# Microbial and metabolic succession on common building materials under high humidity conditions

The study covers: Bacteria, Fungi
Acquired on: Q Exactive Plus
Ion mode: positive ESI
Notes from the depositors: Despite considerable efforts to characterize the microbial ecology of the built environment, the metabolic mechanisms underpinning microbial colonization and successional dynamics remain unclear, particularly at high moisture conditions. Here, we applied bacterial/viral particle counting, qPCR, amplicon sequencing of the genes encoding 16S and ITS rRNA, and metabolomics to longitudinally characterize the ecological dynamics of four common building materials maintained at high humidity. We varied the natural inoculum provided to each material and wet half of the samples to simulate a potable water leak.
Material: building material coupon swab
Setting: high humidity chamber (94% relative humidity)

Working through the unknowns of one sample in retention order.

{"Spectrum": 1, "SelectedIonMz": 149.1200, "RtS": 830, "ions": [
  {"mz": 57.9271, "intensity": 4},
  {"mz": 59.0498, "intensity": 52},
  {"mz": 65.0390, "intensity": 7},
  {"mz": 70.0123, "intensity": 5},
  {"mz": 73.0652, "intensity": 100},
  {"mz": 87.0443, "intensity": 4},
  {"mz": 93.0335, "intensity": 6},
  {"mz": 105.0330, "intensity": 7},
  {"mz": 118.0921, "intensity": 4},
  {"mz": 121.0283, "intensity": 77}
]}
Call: No confident match or formula.

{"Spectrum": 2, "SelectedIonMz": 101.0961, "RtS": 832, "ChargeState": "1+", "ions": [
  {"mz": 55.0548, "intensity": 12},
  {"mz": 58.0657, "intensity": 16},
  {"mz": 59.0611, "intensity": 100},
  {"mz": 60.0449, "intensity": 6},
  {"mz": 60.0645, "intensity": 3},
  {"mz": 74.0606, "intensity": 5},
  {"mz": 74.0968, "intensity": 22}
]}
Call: Ion formula probably C6H13O+. A better scan would help confirm this. Some main peaks are unassigned, so the spectrum may be mixed.

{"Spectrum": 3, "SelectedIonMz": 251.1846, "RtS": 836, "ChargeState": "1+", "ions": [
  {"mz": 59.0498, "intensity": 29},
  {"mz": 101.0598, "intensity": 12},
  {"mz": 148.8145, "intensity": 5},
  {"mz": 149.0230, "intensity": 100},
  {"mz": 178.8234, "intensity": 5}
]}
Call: By mass alone: 59.0498 C3H7O+.
